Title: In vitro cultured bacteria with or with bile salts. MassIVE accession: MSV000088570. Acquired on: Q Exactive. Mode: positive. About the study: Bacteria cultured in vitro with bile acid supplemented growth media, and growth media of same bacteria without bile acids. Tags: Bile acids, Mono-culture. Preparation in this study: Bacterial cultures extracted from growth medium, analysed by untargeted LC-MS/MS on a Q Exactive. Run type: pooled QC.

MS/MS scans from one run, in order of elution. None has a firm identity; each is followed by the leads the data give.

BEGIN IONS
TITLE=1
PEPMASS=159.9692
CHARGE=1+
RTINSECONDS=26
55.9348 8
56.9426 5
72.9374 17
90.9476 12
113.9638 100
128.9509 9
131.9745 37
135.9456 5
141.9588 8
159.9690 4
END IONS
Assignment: Likely inorganic or metal-containing ion.

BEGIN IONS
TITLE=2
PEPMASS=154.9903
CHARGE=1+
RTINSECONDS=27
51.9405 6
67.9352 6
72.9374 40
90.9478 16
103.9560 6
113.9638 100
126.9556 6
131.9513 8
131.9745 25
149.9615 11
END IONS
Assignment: Likely inorganic or metal-containing ion.

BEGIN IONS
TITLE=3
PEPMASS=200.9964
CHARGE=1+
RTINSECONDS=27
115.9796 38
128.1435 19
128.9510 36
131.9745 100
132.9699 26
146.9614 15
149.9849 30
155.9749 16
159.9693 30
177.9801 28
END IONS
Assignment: Likely inorganic or metal-containing ion.

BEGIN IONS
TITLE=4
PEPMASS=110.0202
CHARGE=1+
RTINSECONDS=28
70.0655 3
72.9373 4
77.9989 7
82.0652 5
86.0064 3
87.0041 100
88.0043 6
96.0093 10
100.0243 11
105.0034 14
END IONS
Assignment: Likely magnesium adduct ion: MgC2H4N3O+.

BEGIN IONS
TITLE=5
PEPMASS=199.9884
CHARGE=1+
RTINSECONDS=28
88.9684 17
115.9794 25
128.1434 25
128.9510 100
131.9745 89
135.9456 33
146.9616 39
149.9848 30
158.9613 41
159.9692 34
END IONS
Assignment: Likely inorganic or metal-containing ion.

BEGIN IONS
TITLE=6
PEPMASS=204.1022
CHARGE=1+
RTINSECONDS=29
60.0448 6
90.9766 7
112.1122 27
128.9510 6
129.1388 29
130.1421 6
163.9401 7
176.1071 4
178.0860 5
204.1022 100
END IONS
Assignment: Best ion formula, uncertain: C12H14NO2+. Possibly formed in the source.

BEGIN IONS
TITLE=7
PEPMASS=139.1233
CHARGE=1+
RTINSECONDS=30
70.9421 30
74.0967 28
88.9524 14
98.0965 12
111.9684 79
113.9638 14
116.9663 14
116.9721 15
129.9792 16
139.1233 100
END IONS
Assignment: Best ion formula, uncertain: C8H15N2+. This spectrum alone may not be enough to confirm it. Some main peaks are unassigned, so the spectrum may be mixed.

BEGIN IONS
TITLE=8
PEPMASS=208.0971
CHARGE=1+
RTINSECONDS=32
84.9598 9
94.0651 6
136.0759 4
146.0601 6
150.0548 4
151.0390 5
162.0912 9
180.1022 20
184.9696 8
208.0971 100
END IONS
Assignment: Ion C11H14NO3+, likely [M+H]+ of C11H13NO3; structure open.
Peaks: m/z 94.0651 C6H8N+ | m/z 136.0759 C8H10NO+ | m/z 146.0601 C9H8NO+ | m/z 150.0548 C8H8NO2+ | m/z 151.0390 C8H7O3+ | m/z 162.0912 C10H12NO+ | m/z 180.1022 C10H14NO2+ | m/z 208.0971 C11H14NO3+ (precursor)

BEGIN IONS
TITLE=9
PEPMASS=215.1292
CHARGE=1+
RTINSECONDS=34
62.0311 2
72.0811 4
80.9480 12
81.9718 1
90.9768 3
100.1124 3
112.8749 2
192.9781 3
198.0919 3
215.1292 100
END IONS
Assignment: Likely inorganic or metal-containing ion. A better scan would help confirm this.

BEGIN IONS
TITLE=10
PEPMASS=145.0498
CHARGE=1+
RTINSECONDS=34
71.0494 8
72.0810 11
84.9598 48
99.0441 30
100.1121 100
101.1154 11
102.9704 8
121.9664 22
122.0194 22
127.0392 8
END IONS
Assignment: Ion formula C6H9O4+; adduct and structure open. Some main peaks are unassigned, so the spectrum may be mixed.

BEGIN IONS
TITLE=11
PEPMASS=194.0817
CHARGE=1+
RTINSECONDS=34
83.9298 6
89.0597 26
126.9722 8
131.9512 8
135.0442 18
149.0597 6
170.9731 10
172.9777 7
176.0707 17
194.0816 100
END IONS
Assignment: Neutral losses: H2O to 176.0707, CH3NO to 149.0597. Formula candidates: C10H12NO3+ 0.48. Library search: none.

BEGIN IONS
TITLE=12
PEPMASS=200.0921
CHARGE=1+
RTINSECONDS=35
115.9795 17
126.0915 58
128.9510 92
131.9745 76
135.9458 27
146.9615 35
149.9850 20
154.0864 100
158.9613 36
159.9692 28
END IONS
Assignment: Best ion formula, uncertain: C9H14NO4+. Another ion of the same compound would help confirm this. Some main peaks are unassigned, so the spectrum may be mixed.

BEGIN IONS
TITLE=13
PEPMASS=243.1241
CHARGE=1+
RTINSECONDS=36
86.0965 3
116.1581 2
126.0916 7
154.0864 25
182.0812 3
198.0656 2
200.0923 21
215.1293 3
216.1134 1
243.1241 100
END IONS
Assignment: Neutral losses: CO to 215.1293. Small ions: 86.0965 C5H12N+. Formula: undetermined. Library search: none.

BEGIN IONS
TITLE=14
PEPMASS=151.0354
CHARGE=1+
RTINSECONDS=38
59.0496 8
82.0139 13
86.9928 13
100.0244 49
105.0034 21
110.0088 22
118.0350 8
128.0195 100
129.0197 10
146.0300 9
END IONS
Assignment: Likely magnesium adduct ion: MgC5H7N2O2+.

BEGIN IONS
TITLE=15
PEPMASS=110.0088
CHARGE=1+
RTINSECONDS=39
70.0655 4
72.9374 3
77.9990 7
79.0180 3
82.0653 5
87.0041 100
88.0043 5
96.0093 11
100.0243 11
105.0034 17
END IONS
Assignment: Likely magnesium adduct ion: MgC3H4NO2+.

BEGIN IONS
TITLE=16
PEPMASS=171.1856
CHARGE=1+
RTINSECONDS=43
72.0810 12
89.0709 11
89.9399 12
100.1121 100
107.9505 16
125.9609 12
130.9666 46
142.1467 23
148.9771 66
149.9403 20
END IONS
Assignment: Ion C10H23N2+, likely [M+H]+ of C10H22N2; structure open. Some main peaks are unassigned, so the spectrum may be mixed.

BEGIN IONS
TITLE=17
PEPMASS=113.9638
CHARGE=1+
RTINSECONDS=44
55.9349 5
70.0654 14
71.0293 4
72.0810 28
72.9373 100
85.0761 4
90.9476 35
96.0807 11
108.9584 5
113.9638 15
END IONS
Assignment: Likely iron adduct ion: FeC2H4NO+. A better scan would help confirm this.

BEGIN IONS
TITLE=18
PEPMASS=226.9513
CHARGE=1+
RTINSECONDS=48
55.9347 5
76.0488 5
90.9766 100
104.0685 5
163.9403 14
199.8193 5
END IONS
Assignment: Likely inorganic or metal-containing ion.

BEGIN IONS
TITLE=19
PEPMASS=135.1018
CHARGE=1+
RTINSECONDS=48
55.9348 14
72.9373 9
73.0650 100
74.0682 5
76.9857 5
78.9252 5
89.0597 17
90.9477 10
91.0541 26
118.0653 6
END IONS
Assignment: [M+H]+ of C6H14O3, probably 2-(2-Ethoxyethoxy)ethanol, CCOCCOCCO.
Chance of each structure for C6H14O3 [M+H]+: 2-(2-Ethoxyethoxy)ethanol, CCOCCOCCO 0.81 | none of these 0.19
Peaks: m/z 73.0650 C4H9O+ | m/z 89.0597 C4H9O2+

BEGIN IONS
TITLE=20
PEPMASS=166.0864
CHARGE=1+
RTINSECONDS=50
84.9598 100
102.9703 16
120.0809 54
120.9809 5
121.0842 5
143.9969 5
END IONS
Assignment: Ion formula C9H12NO2+; adduct and structure open. A better scan would help confirm this. Some main peaks are unassigned, so the spectrum may be mixed.

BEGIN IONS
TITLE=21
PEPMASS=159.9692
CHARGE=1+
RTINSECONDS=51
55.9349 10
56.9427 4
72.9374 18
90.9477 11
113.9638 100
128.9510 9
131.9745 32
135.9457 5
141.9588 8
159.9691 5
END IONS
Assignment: Likely inorganic or metal-containing ion.

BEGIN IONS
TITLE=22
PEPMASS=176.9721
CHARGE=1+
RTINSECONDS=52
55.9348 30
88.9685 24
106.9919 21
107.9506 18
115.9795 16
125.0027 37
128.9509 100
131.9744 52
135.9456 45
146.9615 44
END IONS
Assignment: Likely inorganic or metal-containing ion.

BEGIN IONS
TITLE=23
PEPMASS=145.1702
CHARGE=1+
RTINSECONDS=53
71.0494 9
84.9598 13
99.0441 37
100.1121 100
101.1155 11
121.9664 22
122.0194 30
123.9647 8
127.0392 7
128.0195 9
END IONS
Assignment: Ion C8H21N2+, likely [M+H]+ of C8H20N2; structure open. Some main peaks are unassigned, so the spectrum may be mixed.

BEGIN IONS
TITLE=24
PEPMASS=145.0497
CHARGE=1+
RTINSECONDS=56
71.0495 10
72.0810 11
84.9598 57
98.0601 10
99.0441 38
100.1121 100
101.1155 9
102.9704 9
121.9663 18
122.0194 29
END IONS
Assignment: Ion formula C6H9O4+; adduct and structure open. Some main peaks are unassigned, so the spectrum may be mixed.

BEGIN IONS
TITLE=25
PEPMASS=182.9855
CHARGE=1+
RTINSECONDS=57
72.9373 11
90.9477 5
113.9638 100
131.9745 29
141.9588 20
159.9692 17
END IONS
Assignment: Likely inorganic or metal-containing ion.

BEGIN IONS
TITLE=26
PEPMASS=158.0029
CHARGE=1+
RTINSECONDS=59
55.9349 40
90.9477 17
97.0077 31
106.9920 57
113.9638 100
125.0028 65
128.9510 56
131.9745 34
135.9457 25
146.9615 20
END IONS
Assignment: Likely inorganic or metal-containing ion. A better scan would help confirm this.

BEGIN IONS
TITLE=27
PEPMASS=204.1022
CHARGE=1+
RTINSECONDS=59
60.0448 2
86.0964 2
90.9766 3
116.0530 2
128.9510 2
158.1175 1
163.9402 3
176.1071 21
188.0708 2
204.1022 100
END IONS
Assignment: Best ion formula, uncertain: C12H14NO2+.
Peaks: m/z 60.0448 C2H6NO+ | m/z 176.1071 C11H14NO+ | m/z 188.0708 C11H10NO2+ | m/z 204.1022 C12H14NO2+ (precursor)

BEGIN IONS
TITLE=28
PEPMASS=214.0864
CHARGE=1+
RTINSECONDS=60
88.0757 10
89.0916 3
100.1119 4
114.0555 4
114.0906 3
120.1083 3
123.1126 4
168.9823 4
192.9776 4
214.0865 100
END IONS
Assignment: Best ion formula, uncertain: C13H12NO2+.

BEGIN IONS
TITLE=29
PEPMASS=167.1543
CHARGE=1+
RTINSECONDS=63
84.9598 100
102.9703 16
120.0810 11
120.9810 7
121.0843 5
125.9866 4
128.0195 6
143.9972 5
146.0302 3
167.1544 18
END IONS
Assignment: Best ion formula, uncertain: C10H19N2+. This spectrum alone may not be enough to confirm it. Some main peaks are unassigned, so the spectrum may be mixed.

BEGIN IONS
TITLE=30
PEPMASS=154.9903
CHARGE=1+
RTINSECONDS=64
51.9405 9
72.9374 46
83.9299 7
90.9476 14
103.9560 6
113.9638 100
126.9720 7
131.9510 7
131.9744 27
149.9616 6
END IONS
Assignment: Likely inorganic or metal-containing ion.

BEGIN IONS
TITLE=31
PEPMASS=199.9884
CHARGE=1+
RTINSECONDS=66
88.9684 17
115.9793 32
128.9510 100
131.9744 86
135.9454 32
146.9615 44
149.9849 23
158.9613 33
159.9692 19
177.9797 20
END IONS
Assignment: Likely inorganic or metal-containing ion.

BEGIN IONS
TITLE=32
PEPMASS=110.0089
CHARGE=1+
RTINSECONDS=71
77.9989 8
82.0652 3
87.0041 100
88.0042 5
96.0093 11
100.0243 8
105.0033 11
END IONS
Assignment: Likely magnesium adduct ion: MgC3H4NO2+.

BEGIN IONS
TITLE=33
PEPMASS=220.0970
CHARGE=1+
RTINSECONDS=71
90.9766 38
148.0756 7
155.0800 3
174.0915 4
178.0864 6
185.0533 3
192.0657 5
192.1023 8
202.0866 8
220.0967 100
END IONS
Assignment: Best ion formula, uncertain: C12H14NO3+.
Peaks: m/z 148.0756 C9H10NO+ | m/z 174.0915 C11H12NO+ | m/z 178.0864 C10H12NO2+ | m/z 192.0657 C10H10NO3+ | m/z 192.1023 C11H14NO2+ | m/z 202.0866 C12H12NO2+ | m/z 220.0967 C12H14NO3+ (precursor)

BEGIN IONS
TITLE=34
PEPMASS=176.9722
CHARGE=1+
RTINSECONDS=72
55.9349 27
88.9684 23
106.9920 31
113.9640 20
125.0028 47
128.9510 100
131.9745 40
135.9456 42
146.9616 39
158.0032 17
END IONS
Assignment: Likely inorganic or metal-containing ion.
